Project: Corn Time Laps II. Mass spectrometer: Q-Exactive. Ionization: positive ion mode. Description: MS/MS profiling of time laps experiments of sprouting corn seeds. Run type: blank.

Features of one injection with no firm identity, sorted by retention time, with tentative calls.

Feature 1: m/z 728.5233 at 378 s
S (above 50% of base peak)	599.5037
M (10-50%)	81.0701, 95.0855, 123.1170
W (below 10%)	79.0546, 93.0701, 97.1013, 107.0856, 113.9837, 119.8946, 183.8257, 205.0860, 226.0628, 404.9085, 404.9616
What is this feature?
[M+NH4]+ of C40H71O8P; a weak lead is CCCCCC=CCC=CCCCCCCCC(=O)OCC(COP(=O)(O)OC)OC(=O)CCCCCCCC=CCC=CCCCCC or something close to it. Estimated probability 0.70.
Ranked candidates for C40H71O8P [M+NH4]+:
CCCCCC=CCC=CCCCCCCCC(=O)OCC(COP(=O)(O)OC)OC(=O)CCCCCCCC=CCC=CCCCCC: 70%
CCC=CCC=CCC=CCCCCCCCCCC(=O)OC(COC(=O)CCCCCCCC=CCCCCCC)COP(=O)(O)OC: 3%
none of these: 27%
Annotated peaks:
79.0546: C6H7+
81.0701: C6H9+
93.0701: C7H9+
95.0855: C7H11+
97.1013: C7H13+
107.0856: C8H11+
123.1170: C9H15+
205.0860: C12H13O3+
226.0628: C10H13NO3P+
599.5037: C39H67O4+

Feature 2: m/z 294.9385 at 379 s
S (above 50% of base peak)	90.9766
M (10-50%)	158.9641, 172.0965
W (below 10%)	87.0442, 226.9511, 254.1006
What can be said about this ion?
Likely inorganic or metal-containing ion. Estimated probability 0.80.

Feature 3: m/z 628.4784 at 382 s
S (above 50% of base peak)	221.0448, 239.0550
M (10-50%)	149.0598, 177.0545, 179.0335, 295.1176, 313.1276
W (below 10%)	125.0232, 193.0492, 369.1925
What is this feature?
Ion formula probably C35H66NO8+. Estimated probability 0.64.
Annotated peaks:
125.0232: C6H5O3+
149.0598: C9H9O2+
177.0545: C10H9O3+
179.0335: C9H7O4+
193.0492: C10H9O4+
221.0448: C11H9O5+
239.0550: C11H11O6+
295.1176: C15H19O6+
313.1276: C15H21O7+

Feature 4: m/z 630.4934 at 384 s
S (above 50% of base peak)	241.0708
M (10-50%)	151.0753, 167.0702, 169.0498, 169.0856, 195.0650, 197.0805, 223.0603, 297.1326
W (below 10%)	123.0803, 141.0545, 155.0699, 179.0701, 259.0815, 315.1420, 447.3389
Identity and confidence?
Likely formula C35H64O8 ([M+NH4]+, ion C35H68NO8+). Estimated probability 0.82.
Annotated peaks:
123.0803: C8H11O+
141.0545: C7H9O3+
151.0753: C9H11O2+
155.0699: C8H11O3+
167.0702: C9H11O3+
169.0498: C8H9O4+
169.0856: C9H13O3+
179.0701: C10H11O3+
195.0650: C10H11O4+
197.0805: C10H13O4+
223.0603: C11H11O5+
241.0708: C11H13O6+
259.0815: C11H15O7+
297.1326: C15H21O6+
315.1420: C15H23O7+

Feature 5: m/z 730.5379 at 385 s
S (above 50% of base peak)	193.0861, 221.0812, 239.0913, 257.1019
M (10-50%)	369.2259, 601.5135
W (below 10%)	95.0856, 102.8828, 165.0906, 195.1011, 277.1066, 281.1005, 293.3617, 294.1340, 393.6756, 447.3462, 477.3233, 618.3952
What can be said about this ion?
Ion formula probably C40H77NO8P+. Likely class: Glycerophospholipids. This scan alone may not settle the call. Estimated probability 0.86.
Annotated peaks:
95.0856: C7H11+
165.0906: C10H13O2+
193.0861: C11H13O3+
195.1011: C11H15O3+
221.0812: C12H13O4+
239.0913: C12H15O5+
294.1340: C15H20NO5+
447.3462: C28H47O4+

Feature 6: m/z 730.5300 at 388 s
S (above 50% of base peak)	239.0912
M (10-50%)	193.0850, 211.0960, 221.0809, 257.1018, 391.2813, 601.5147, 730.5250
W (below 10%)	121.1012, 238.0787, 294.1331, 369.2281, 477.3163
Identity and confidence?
Tentatively the lipid PA 37:4 (C40H71O8P, [M+NH4]+). The selected precursor is its M+2 isotope peak. Estimated probability 0.50.

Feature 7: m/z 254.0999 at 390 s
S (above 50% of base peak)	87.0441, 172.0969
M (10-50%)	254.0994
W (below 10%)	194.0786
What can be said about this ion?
Tentatively 2-[acetyl(2-acetyloxyethyl)amino]ethyl acetate, CC(=O)OCCN(CCOC(C)=O)C(C)=O (C10H17NO5, [M+Na]+). Estimated probability 0.65.
Ranked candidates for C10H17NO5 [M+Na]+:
2-[acetyl(2-acetyloxyethyl)amino]ethyl acetate, CC(=O)OCCN(CCOC(C)=O)C(C)=O: 65%
none of these: 35%
Annotated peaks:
87.0441: C4H7O2+
172.0969: C8H14NO3+ loss of C2H3NaO2
194.0786: C8H13NNaO3+ loss of C2H4O2
254.0994: C10H17NNaO5+ (precursor)

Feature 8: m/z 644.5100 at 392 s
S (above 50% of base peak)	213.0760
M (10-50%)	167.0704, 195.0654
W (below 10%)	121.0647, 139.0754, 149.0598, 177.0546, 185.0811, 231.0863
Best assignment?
Likely formula C36H66O8 ([M+NH4]+, ion C36H70NO8+). Estimated probability 0.78.
Annotated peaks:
121.0647: C8H9O+
139.0754: C8H11O2+
149.0598: C9H9O2+
167.0704: C9H11O3+
177.0546: C10H9O3+
185.0811: C9H13O4+
195.0654: C10H11O4+
213.0760: C10H13O5+
231.0863: C10H15O6+

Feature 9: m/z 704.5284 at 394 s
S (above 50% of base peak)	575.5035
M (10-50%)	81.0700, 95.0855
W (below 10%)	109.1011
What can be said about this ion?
[M+NH4]+ of C38H71O8P; a weak lead is CCCCCC=CCC=CCCCCCCCC(=O)OC(COC(=O)CCCCCCCCCCCCCCC)COP(=O)(O)OC or something close to it. Likely class: Glycerophospholipids. Estimated probability 0.54.
Ranked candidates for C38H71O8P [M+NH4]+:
CCCCCC=CCC=CCCCCCCCC(=O)OC(COC(=O)CCCCCCCCCCCCCCC)COP(=O)(O)OC: 54%
CCCCCC=CCC=CCCCCCCCC(=O)OCC(COP(=O)(O)OC)OC(=O)CCCCCCCCCCCCCCC (in silico): 4%
CCCCCC=CCCCCCCCC(=O)OCC(COP(=O)(O)OC)OC(=O)CCCCCCCC=CCCCCCCCCC: 3%
none of these: 39%
Annotated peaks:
81.0700: C6H9+
95.0855: C7H11+
109.1011: C8H13+
575.5035: C37H67O4+

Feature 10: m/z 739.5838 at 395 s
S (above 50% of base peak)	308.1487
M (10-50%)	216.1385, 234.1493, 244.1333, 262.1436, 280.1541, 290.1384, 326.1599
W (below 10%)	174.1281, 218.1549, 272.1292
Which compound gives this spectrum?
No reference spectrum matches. Tentative formulas, best first: C42H79N2O8+ 0.16. Low-mass fragments fit 174.1281 C12H16N+.

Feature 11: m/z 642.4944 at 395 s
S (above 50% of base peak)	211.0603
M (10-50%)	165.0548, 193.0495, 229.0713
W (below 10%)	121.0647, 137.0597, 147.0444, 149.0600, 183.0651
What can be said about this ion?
[M+NH4]+ of C36H64O8; a weak lead is 4,6-bis(tridecoxycarbonyl)cyclohexane-1,3-dicarboxylic acid, CCCCCCCCCCCCCOC(=O)C1CC(C(=O)OCCCCCCCCCCCCC)C(C(=O)O)CC1C(=O)O or something close to it. Estimated probability 0.51.
Annotated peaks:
121.0647: C8H9O+
137.0597: C8H9O2+
147.0444: C9H7O2+
149.0600: C9H9O2+
165.0548: C9H9O3+
183.0651: C9H11O4+
193.0495: C10H9O4+
211.0603: C10H11O5+
229.0713: C10H13O6+

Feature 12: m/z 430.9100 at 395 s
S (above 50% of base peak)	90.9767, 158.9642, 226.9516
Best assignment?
Likely inorganic or metal-containing ion. Estimated probability 0.80.

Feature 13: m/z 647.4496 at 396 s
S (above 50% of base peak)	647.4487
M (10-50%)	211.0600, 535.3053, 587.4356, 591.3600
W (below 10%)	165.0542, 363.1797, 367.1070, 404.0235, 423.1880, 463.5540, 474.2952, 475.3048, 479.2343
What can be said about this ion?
Ion formula C36H64NaO8+; adduct and structure open. This scan alone may not settle the call.

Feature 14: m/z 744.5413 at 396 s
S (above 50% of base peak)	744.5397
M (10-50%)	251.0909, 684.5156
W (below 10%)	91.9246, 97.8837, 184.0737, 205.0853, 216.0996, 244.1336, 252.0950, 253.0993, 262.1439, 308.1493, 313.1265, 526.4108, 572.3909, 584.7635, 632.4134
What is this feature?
Ion formula probably C44H74NO8+.
Annotated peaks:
184.0737: C9H12O4+•
205.0853: C12H13O3+
244.1336: C15H18NO2+
251.0909: C13H15O5+
262.1439: C15H20NO3+
308.1493: C16H22NO5+
313.1265: C15H21O7+
526.4108: C30H56NO6+
572.3909: C34H54NO6+
632.4134: C36H58NO8+
684.5156: C42H70NO6+ loss of C2H4O2
744.5397: C44H74NO8+ (precursor)

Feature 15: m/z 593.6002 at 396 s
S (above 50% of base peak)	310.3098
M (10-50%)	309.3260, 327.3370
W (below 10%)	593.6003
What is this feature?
Likely CCCCCCCCCCCCCCCCCC(=O)NCCNC(=O)CCCCCCCCCCCCCCCCC or a close isomer (C38H76N2O2, [M+H]+). Estimated probability 0.75.
Ranked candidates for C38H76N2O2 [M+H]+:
CCCCCCCCCCCCCCCCCC(=O)NCCNC(=O)CCCCCCCCCCCCCCCCC: 75%
none of these: 25%
Annotated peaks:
309.3260: C20H41N2+
310.3098: C20H40NO+
327.3370: C20H43N2O+
593.6003: C38H77N2O2+ (precursor)

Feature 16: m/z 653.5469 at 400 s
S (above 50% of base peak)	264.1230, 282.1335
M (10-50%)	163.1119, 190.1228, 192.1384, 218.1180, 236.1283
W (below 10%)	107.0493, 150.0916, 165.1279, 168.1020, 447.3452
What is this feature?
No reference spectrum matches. Tentative formulas, best first: C38H73N2O6+ 0.22. Low-mass fragments fit 165.1279 C11H17O+.

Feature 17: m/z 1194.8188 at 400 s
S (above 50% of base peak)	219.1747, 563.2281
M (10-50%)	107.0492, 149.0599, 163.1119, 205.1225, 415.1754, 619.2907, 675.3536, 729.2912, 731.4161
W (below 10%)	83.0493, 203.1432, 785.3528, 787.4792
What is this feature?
[M+NH4]+ of C73H108O12, probably Antioxidant 1010, CC(C)(C)c1cc(CCC(=O)OCC(COC(=O)CCc2cc(C(C)(C)C)c(O)c(C(C)(C)C)c2)(COC(=O)CCc2cc(C(C)(C)C)c(O)c(C(C)(C)C)c2)COC(=O)CCc2cc(C(C)(C)C)c(O)c(C(C)(C)C)c2)cc(C(C)(C)C)c1O. Estimated probability 0.85.
Ranked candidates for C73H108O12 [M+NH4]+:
Antioxidant 1010, CC(C)(C)c1cc(CCC(=O)OCC(COC(=O)CCc2cc(C(C)(C)C)c(O)c(C(C)(C)C)c2)(COC(=O)CCc2cc(C(C)(C)C)c(O)c(C(C)(C)C)c2)COC(=O)CCc2cc(C(C)(C)C)c(O)c(C(C)(C)C)c2)cc(C(C)(C)C)c1O: 85%
none of these: 15%
Annotated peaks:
83.0493: C5H7O+
107.0492: C7H7O+ hydroxybenzyl
149.0599: C9H9O2+
163.1119: C11H15O+
203.1432: C14H19O+
205.1225: C13H17O2+
219.1747: C15H23O+
415.1754: C23H27O7+
675.3536: C40H51O9+
729.2912: C41H45O12+
731.4161: C44H59O9+
785.3528: C45H53O12+
787.4792: C48H67O9+

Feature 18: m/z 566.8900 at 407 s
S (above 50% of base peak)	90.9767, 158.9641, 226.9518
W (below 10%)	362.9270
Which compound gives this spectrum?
Likely inorganic or metal-containing ion. Estimated probability 0.80.

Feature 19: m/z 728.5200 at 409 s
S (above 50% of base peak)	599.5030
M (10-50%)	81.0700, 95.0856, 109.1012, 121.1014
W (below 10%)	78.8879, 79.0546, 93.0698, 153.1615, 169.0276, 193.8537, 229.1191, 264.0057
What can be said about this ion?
Likely CCCCCC=CCC=CCCCCCCCC(=O)OCC(COP(=O)(O)OC)OC(=O)CCCCCCCC=CCC=CCCCCC or a close isomer (C40H71O8P, [M+NH4]+). Estimated probability 0.71.
Ranked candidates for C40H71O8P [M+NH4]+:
CCCCCC=CCC=CCCCCCCCC(=O)OCC(COP(=O)(O)OC)OC(=O)CCCCCCCC=CCC=CCCCCC: 71%
CCC=CCC=CCC=CCCCCCCCCCC(=O)OC(COC(=O)CCCCCCCC=CCCCCCC)COP(=O)(O)OC: 3%
none of these: 26%
Annotated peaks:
79.0546: C6H7+
81.0700: C6H9+
93.0698: C7H9+
95.0856: C7H11+
109.1012: C8H13+
121.1014: C9H13+
229.1191: C8H22O5P+
599.5030: C39H67O4+
